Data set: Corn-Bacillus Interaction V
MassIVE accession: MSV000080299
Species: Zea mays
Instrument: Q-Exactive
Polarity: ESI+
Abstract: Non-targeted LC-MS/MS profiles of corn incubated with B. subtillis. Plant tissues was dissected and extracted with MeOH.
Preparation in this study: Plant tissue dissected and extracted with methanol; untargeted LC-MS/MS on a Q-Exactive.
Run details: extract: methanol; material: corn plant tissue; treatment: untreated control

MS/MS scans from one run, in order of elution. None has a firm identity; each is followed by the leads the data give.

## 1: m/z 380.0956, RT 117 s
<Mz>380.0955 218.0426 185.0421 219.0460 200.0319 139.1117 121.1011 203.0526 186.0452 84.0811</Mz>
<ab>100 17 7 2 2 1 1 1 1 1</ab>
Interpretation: Likely HMBOA + O-Hex, COc1ccc2c(c1)OC(OC1OC(CO)C(O)C(O)C1O)C(=O)N2 or a close isomer (C15H19NO9, [M+Na]+).
Structure candidates for C15H19NO9 [M+Na]+, most likely first: HMBOA + O-Hex, COc1ccc2c(c1)OC(OC1OC(CO)C(O)C(O)C1O)C(=O)N2, p=70%; cyclo-dopa 5-O-glucoside, O=C(O)C1Cc2cc(OC3OC(CO)C(O)C(O)C3O)c(O)cc2N1, p=8%; O=C1Nc2ccc(CO)cc2OC1OC1OC(CO)C(O)C(O)C1O, p=3%; not listed, p=19%
Assigned peaks: 121.1011 = C9H13+; 139.1117 = C9H15O+; 185.0421 = C6H10NaO5+ loss of C9H9NO4; 200.0319 = C9H7NNaO3+ loss of C6H12O6; 218.0426 = C9H9NNaO4+ loss of C6H10O5; 380.0955 = C15H19NNaO9+ precursor

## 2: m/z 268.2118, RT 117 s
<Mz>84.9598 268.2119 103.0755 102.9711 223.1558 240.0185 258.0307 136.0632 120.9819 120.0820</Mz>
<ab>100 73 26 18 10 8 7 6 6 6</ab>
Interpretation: Ion formula probably C12H30NO5+. A better scan would help confirm this.

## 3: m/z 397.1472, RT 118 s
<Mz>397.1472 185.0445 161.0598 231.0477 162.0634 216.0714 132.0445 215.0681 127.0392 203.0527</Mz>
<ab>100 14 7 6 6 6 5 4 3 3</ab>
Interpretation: Ion C17H26NaO9+, likely [M+Na]+ of C17H26O9; structure open.
Assigned peaks: 127.0392 = C6H7O3+; 161.0598 = C10H9O2+; 185.0445 = C8H9O5+; 203.0527 = C6H12NaO6+ loss of C11H14O3; 215.0681 = C11H12NaO3+ loss of C6H14O6; 231.0477 = C7H12NaO7+ loss of C10H14O2; 397.1472 = C17H26NaO9+ precursor

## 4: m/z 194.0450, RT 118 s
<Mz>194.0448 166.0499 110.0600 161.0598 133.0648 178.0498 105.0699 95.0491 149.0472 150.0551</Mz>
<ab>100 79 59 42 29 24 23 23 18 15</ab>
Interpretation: Composition C9H8NO4+; not identified further.
Structure candidates, most likely first: DIMBOA, COc1ccc2c(c1)OC(O)C(=O)N2O as [M+H-H2O]+, p=30%; 6-methoxy-2-oxo-1,3-benzoxazole-3-carbaldehyde, COc1ccc2c(c1)oc(=O)n2C=O as [M+H]+, p=5%; not listed, p=65%
Assigned peaks: 95.0491 = C6H7O+ loss of C3HNO3; 110.0600 = C6H8NO+ loss of C3O3; 149.0472 = C8H7NO2+•; 150.0551 = C8H8NO2+ loss of CO2; 166.0499 = C8H8NO3+ loss of CO; 194.0448 = C9H8NO4+ precursor

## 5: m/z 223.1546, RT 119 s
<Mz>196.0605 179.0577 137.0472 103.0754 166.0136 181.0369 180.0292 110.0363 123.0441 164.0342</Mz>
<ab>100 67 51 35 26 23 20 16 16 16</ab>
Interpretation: Composition C10H23O5+; not identified further. Some main peaks are unassigned, so the spectrum may be mixed.

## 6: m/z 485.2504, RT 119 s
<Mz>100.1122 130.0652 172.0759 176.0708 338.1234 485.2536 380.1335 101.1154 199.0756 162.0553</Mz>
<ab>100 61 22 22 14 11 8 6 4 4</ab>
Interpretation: Fragments with one fitting formula: 130.0652 C9H8N+, 100.1122 C6H14N+. Possible markers: 130.0652 (indole methylene). No formula scored well. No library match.

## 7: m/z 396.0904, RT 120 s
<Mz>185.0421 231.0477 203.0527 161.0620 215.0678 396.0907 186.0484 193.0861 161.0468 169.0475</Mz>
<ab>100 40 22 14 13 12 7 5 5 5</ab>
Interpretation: Likely DIMBOA + O-Hex, COc1ccc2c(c1)OC(OC1OC(CO)C(O)C(O)C1O)C(=O)N2O or a close isomer (C15H19NO10, [M+Na]+).
Structure candidates for C15H19NO10 [M+Na]+, most likely first: DIMBOA + O-Hex, COc1ccc2c(c1)OC(OC1OC(CO)C(O)C(O)C1O)C(=O)N2O, p=83%; not listed, p=17%
Assigned peaks: 169.0475 = C6H10NaO4+; 185.0421 = C6H10NaO5+; 193.0861 = C11H13O3+; 203.0527 = C6H12NaO6+ loss of C9H7NO4; 215.0678 = C11H12NaO3+ loss of C4H7NO7; 231.0477 = C7H12NaO7+ loss of C8H7NO3; 396.0907 = C15H19NNaO10+ precursor

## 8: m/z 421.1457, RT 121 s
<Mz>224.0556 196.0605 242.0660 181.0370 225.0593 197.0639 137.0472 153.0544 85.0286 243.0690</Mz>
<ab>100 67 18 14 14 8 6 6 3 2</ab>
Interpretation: Likely COc1ccc2c(c1OC)OC(OC1OC(CO)C(O)C(O)C1O)C(=O)N2O or a close isomer (C16H21NO11, [M+NH4]+).
Structure candidates for C16H21NO11 [M+NH4]+, most likely first: COc1ccc2c(c1OC)OC(OC1OC(CO)C(O)C(O)C1O)C(=O)N2O, p=72%; not listed, p=28%
Assigned peaks: 153.0544 = C8H9O3+; 181.0370 = C8H7NO4+•; 196.0605 = C9H10NO4+; 224.0556 = C10H10NO5+ loss of C6H15NO6; 242.0660 = C10H12NO6+ loss of C6H13NO5

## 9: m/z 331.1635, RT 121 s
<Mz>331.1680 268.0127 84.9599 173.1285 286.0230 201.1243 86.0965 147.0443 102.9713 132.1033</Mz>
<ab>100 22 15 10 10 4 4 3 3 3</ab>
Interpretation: Fragments with one fitting formula: 86.0965 C5H12N+. Possible markers: 86.0965 (leucine or isoleucine immonium). No formula scored well. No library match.

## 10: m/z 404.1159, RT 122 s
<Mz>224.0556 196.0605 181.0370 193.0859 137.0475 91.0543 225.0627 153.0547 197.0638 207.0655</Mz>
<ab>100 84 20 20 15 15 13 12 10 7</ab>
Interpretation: Tentatively COc1ccc2c(c1OC)OC(OC1OC(CO)C(O)C(O)C1O)C(=O)N2O or a related isomer (C16H21NO11, [M+H]+).
Structure candidates for C16H21NO11 [M+H]+, most likely first: COc1ccc2c(c1OC)OC(OC1OC(CO)C(O)C(O)C1O)C(=O)N2O, p=56%; COc1cc2c(cc1OC)N(O)C(=O)C(OC1OC(CO)C(O)C(O)C1O)O2 (in silico), p=3%; not listed, p=41%
Assigned peaks: 91.0543 = C7H7+; 137.0475 = C7H7NO2+•; 153.0547 = C8H9O3+; 181.0370 = C8H7NO4+•; 193.0859 = C11H13O3+; 196.0605 = C9H10NO4+; 207.0655 = C11H11O4+ loss of C5H11NO7; 224.0556 = C10H10NO5+ loss of C6H12O6; 225.0627 = C10H11NO5+•

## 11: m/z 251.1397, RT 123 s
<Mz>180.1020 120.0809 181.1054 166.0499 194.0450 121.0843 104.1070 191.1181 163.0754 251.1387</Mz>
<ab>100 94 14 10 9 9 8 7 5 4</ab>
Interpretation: Tentatively COC(=O)C(Cc1ccccc1)NC(=O)C(C)N or a related isomer (C13H18N2O3, [M+H]+). Class: Carboxylic acids and derivatives.
Structure candidates for C13H18N2O3 [M+H]+, most likely first: COC(=O)C(Cc1ccccc1)NC(=O)C(C)N, p=61%; not listed, p=39%
Assigned peaks: 104.1070 = C5H14NO+ loss of C8H5NO2; 120.0809 = C8H10N+ loss of C5H9NO3; 163.0754 = C10H11O2+ loss of C3H8N2O; 166.0499 = C8H8NO3+ loss of C5H11N; 180.1020 = C10H14NO2+ loss of C3H5NO; 191.1181 = C11H15N2O+ loss of C2H4O2; 251.1387 = C13H19N2O3+ precursor

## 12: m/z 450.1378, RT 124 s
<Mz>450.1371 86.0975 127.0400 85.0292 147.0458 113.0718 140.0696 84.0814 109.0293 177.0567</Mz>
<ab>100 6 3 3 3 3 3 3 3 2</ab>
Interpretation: Fragments with one fitting formula: 127.0400 C6H7O3+, 113.0718 C5H9N2O+, 109.0293 C6H5O2+, 86.0975 C5H12N+, 85.0292 C4H5O2+, 84.0814 C5H10N+. Possible markers: 86.0975 (leucine or isoleucine immonium), 84.0814 (lysine or pipecolate immonium). No formula scored well. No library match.

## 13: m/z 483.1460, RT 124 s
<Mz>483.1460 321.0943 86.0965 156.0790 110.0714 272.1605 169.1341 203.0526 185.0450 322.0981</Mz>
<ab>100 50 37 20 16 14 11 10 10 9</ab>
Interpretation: Mass differences fit C6H10O5 to 321.0943. Fragments with one fitting formula: 169.1341 C9H17N2O+, 86.0965 C5H12N+. Possible markers: 86.0965 (leucine or isoleucine immonium). No formula scored well. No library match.

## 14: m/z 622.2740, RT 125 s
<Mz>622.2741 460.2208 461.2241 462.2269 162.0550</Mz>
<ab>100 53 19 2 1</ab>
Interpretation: Ion C31H41N3NaO9+, likely [M+Na]+ of C31H41N3O9; structure open.
Structure candidates for C31H41N3O9 [M+Na]+, most likely first: O=C1CC(c2ccc(OC3OC(CO)C(O)C(O)C3O)cc2)NCCCCN(C(=O)C=Cc2ccc(O)cc2)CCCN1 (in silico), p=9%; NCCCNCCCC(C(=O)C=Cc1ccc(O)cc1)N(C(=O)C=Cc1ccc(O)cc1)C1OC(CO)C(O)C(O)C1O, p=9%; O=C(C=Cc1ccc(O)cc1)NCCCCNCCCNC(=O)C=Cc1ccc(OC2OC(CO)C(O)C(O)C2O)cc1 (in silico), p=3%; O=C(C=Cc1ccc(OC2OC(CO)C(O)C(O)C2O)cc1)NCCCCNCCCNC(=O)C=Cc1ccc(O)cc1 (in silico), p=3%; not listed, p=76%
Assigned peaks: 460.2208 = C25H31N3NaO4+ loss of C6H10O5; 622.2741 = C31H41N3NaO9+ precursor

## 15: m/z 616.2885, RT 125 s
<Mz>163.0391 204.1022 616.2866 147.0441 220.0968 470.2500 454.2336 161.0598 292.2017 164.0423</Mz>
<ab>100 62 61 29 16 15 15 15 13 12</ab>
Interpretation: Ion C31H42N3O10+, likely [M+H]+ of C31H41N3O10; structure open.
Assigned peaks: 147.0441 = C9H7O2+; 161.0598 = C10H9O2+; 163.0391 = C9H7O3+; 204.1022 = C12H14NO2+; 220.0968 = C12H14NO3+; 292.2017 = C16H26N3O2+; 454.2336 = C25H32N3O5+ loss of C6H10O5; 470.2500 = C22H36N3O8+ loss of C9H6O2; 616.2866 = C31H42N3O10+ precursor
